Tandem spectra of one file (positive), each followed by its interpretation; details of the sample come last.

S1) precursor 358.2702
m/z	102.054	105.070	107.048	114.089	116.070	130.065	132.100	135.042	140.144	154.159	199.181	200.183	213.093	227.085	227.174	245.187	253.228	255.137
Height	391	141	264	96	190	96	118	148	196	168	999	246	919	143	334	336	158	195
C18H36N3O4+; most likely C18H35N3O4 as [M+H]+. No structure assigned. This scan alone may not settle the call. Elutes at 402 s.
Candidates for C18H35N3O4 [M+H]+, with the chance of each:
  Leu-leu-leu, CC(C)CC(N)C(=O)NC(CC(C)C)C(=O)NC(CC(C)C)C(=O)O (0.14)
  Ile-Ile-Ile, CCC(C)C(N)C(=O)NC(C(=O)NC(C(=O)O)C(C)CC)C(C)CC (0.03)
  other (0.83)
Fragment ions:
  102.054 = C4H8NO2+
  105.070 = C8H9+
  107.048 = C7H7O+
  114.089 = C6H12NO+
  116.070 = C5H10NO2+
  130.065 = C9H8N+
  132.100 = C6H14NO2+
  135.042 = C8H7O2+
  140.144 = C9H18N+
  154.159 = C10H20N+
  199.181 = C11H23N2O+ (C7H13NO3 lost)
  227.174 = C12H23N2O2+ (C6H13NO2 lost)
  253.228 = C15H29N2O+ (C3H7NO3 lost)

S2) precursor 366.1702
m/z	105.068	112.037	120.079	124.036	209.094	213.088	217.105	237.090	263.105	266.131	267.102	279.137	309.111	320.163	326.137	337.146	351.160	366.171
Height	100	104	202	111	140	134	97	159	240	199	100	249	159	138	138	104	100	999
Best ion formula, uncertain: C22H24NO4+. This scan alone may not settle the call. Elutes at 406 s.
Fragment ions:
  105.068 = C8H9+
  112.037 = C5H6NO2+
  209.094 = C15H13O+ (C7H11NO3 lost)
  213.088 = C14H13O2+ (C8H11NO2 lost)
  237.090 = C16H13O2+ (C6H11NO2 lost)
  263.105 = C18H15O2+ (C4H9NO2 lost)
  267.102 = C17H15O3+ (C5H9NO lost)
  279.137 = C19H19O2+ (C3H5NO2 lost)
  309.111 = C19H17O4+ (C3H7N lost)
  320.163 = C21H22NO2+ (CH2O2 lost)
  326.137 = C19H20NO4+ (C3H4 lost)
  366.171 = precursor

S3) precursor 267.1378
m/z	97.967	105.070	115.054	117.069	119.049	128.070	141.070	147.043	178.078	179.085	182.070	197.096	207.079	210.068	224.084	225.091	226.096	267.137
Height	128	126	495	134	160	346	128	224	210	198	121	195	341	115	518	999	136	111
Probably not a sample metabolite as such: calcium adduct ion, CaC15H24Na+. Elutes at 408 s.

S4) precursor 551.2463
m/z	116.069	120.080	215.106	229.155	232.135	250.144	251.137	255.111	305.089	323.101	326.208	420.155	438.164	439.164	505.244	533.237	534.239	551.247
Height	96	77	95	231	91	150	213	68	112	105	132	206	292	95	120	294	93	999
Tentative formulas, best first: C29H35N4O7+ 0.30. Neutral losses: H2O to 533.237, CH2O2 to 505.244. Low-mass fragments fit 116.069 C5H10NO2+. Elutes at 404 s.

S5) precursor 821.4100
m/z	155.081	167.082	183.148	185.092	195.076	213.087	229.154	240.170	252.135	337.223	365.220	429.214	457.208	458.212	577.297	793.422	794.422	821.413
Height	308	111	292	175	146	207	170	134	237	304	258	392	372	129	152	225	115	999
C41H57N8O10+; most likely C41H56N8O10 as [M+H]+. No structure assigned. Elutes at 406 s.
Fragment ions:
  155.081 = C7H11N2O2+
  167.082 = C8H11N2O2+
  183.148 = C10H19N2O+
  185.092 = C8H13N2O3+
  195.076 = C9H11N2O3+
  229.154 = C11H21N2O3+
  240.170 = C12H22N3O2+
  793.422 = C40H57N8O9+ (CO lost)
  821.413 = precursor

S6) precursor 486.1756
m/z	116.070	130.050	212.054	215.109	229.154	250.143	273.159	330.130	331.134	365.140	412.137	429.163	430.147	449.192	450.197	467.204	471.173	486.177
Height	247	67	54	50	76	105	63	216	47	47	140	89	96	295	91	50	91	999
Low-mass fragments fit 116.070 C5H10NO2+. Elutes at 398 s.

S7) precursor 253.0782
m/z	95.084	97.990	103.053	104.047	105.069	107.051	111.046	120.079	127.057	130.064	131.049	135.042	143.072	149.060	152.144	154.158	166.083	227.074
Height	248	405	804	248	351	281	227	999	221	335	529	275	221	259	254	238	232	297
Unknown. Elutes at 399 s.

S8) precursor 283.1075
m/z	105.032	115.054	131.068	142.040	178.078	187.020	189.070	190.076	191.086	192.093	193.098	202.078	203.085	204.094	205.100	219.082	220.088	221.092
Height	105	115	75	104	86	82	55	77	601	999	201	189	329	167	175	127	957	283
Probably not a sample metabolite as such: calcium adduct ion, CaC12H21NO4+. Elutes at 403 s.

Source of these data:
Organism: Photorhabdus or Xenorhabdus
MS platform: impact
Preparation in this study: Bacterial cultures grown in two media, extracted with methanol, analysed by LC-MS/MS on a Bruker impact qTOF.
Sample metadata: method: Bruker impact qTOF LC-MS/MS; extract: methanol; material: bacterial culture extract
Study: PhotoXeno Thai screen
Repository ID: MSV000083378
